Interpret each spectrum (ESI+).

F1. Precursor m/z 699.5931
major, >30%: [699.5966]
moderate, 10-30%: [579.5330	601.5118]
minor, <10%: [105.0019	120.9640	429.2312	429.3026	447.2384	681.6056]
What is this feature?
Likely inorganic or metal-containing ion. It comes off at 9.0 min.

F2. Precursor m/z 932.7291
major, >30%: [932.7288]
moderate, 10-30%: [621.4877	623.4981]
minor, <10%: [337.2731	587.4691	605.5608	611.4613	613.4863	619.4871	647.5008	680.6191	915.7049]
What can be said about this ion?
Tentative composition C59H98NO7+. It comes off at 9.3 min.
Peak formulas, by exact mass: 337.2731: C21H37O3+; 621.4877: C41H65O4+; 623.4981: C41H67O4+; 647.5008: C43H67O4+; 915.7049: C59H95O7+ (loss of NH3); 932.7288: C59H98NO7+ (precursor)

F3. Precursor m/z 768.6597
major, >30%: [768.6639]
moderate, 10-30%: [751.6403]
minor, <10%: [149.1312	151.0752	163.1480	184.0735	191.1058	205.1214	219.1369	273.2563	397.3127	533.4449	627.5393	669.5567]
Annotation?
Ion C53H86NO2+, likely [M+NH4]+ of C53H82O2; structure open. Class: Prenol lipids. It comes off at 9.5 min.
Peak formulas, by exact mass: 149.1312: C11H17+; 151.0752: C9H11O2+; 163.1480: C12H19+; 191.1058: C12H15O2+; 205.1214: C13H17O2+; 219.1369: C14H19O2+; 273.2563: C20H33+; 397.3127: C27H41O2+; 627.5393: C44H69NO+•; 669.5567: C47H73O2+ (loss of C6H13N); 751.6403: C53H83O2+ (loss of NH3); 768.6639: C53H86NO2+ (precursor)
Ranked candidates for C53H82O2 [M+NH4]+: 0.30 plastochromanol 8, CC(C)=CCCC(C)=CCCC(C)=CCCC(C)=CCCC(C)=CCCC(C)=CCCC(C)=CCCC(C)=CCCC1(C)CCc2cc(O)c(C)c(C)c2O1; 0.17 plastoquinol-9, CC(C)=CCCC(C)=CCCC(C)=CCCC(C)=CCCC(C)=CCCC(C)=CCCC(C)=CCCC(C)=CCCC(C)=CCc1cc(O)c(C)c(C)c1O; 0.53 something else

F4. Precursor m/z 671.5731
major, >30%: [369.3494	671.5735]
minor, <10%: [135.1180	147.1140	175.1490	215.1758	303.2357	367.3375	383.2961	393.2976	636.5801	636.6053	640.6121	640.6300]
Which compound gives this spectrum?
Likely the lipid CE 20:5 (C47H74O2, [M+H]+). A better scan would help confirm this. It comes off at 9.2 min.
Peak formulas, by exact mass: 369.3494: C27H45+; 671.5735: C47H75O2+ (precursor)

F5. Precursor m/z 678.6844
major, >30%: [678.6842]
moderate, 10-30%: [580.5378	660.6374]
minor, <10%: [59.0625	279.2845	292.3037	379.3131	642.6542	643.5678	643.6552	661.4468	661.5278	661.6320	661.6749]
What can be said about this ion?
Likely inorganic or metal-containing ion. A better scan would help confirm this. It comes off at 8.8 min.

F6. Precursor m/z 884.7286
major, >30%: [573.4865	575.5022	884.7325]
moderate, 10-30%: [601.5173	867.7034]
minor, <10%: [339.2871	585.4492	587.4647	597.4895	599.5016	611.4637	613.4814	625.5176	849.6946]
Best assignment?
Tentative composition C55H98NO7+. It comes off at 9.5 min.
Peak formulas, by exact mass: 573.4865: C37H65O4+; 575.5022: C37H67O4+; 587.4647: C37H63O5+; 599.5016: C39H67O4+; 601.5173: C39H69O4+; 849.6946: C55H93O6+ (loss of H2O + NH3); 867.7034: C55H95O7+ (loss of NH3); 884.7325: C55H98NO7+ (precursor)

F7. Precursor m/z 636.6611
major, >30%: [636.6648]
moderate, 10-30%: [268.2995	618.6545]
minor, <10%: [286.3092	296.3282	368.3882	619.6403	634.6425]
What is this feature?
[M+H]+ of C42H85NO2; a weak lead is N-[(2S,3R)-3-hydroxyoctadecan-2-yl]tetracosanamide, CCCCCCCCCCCCCCCCCCCCCCCC(=O)NC(C)C(O)CCCCCCCCCCCCCCC or something close to it. It comes off at 9.3 min.
Peak formulas, by exact mass: 268.2995: C18H38N+; 286.3092: C18H40NO+; 368.3882: C24H50NO+; 618.6545: C42H84NO+ (loss of H2O); 636.6648: C42H86NO2+ (precursor)
Ranked candidates for C42H85NO2 [M+H]+: 0.53 N-[(2S,3R)-3-hydroxyoctadecan-2-yl]tetracosanamide, CCCCCCCCCCCCCCCCCCCCCCCC(=O)NC(C)C(O)CCCCCCCCCCCCCCC; 0.05 N-(1-hydroxyoctadecan-2-yl)tetracosanamide, CCCCCCCCCCCCCCCCCCCCCCCC(=O)NC(CO)CCCCCCCCCCCCCCCC; 0.42 something else

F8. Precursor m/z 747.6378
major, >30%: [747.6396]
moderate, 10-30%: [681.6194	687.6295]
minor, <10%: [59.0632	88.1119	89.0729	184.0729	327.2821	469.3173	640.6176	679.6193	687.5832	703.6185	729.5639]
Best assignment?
Tentative composition C49H83N2O3+. Another ion of the same compound would help confirm this. It comes off at 9.2 min.
Peak formulas, by exact mass: 88.1119: C5H14N+; 640.6176: C44H80O2+•; 681.6194: C46H81O3+ (loss of C3H2N2); 687.5832: C46H75N2O2+ (loss of C3H8O); 687.6295: C48H81NO+•; 747.6396: C49H83N2O3+ (precursor)

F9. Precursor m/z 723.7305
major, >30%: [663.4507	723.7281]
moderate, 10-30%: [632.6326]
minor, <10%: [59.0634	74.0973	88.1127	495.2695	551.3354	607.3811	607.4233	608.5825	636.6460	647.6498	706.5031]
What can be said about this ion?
Low-mass fragments fit 88.1127 C5H14N+, 74.0973 C4H12N+. No confident formula. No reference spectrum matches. It comes off at 8.9 min.

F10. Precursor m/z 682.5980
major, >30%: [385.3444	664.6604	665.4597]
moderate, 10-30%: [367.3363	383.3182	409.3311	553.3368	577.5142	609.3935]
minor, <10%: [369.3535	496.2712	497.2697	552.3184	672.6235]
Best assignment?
Composition C41H80NO6+; not identified further. It comes off at 8.9 min.

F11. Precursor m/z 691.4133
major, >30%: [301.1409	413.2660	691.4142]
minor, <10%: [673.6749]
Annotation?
Tentative composition C40H60NaO8+. A better scan would help confirm this. It comes off at 9.0 min.

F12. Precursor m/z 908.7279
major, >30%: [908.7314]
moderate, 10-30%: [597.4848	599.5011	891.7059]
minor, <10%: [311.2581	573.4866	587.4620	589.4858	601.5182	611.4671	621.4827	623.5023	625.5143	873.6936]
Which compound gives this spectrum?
Ion C57H98NO7+, likely [M+NH4]+ of C57H94O7; structure open. It comes off at 9.4 min.
Peak formulas, by exact mass: 311.2581: C19H35O3+; 573.4866: C37H65O4+; 587.4620: C37H63O5+; 597.4848: C39H65O4+; 599.5011: C39H67O4+; 601.5182: C39H69O4+; 611.4671: C39H63O5+; 621.4827: C41H65O4+; 623.5023: C41H67O4+; 625.5143: C41H69O4+; 873.6936: C57H93O6+ (loss of H2O + NH3); 891.7059: C57H95O7+ (loss of NH3); 908.7314: C57H98NO7+ (precursor)

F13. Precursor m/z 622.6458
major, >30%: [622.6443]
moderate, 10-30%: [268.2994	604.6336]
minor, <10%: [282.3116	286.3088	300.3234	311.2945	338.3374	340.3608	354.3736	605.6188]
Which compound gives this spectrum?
Ion C41H84NO2+, likely [M+H]+ of C41H83NO2; structure open. It comes off at 9.1 min.

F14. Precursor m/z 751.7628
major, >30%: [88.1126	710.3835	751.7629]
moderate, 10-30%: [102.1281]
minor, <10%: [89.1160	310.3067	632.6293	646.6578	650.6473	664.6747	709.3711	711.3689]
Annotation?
Low-mass fragments fit 102.1281 C6H16N+, 88.1126 C5H14N+. No confident formula. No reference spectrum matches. It comes off at 9.0 min.

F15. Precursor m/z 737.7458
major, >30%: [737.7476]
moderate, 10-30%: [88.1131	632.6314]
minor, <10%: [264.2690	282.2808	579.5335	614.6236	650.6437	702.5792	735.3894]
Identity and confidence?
Low-mass fragments fit 88.1131 C5H14N+. Candidate ion formulas, none certain: C47H97N2O3+ (score 0.39, explains 56%). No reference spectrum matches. It comes off at 8.9 min.

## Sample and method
Study organism: Homo sapiens
Method: reversed-phase LC-MS QTOF positive mode
Clinical group: Diabetic
Neuropathy: no neuropathy
Project: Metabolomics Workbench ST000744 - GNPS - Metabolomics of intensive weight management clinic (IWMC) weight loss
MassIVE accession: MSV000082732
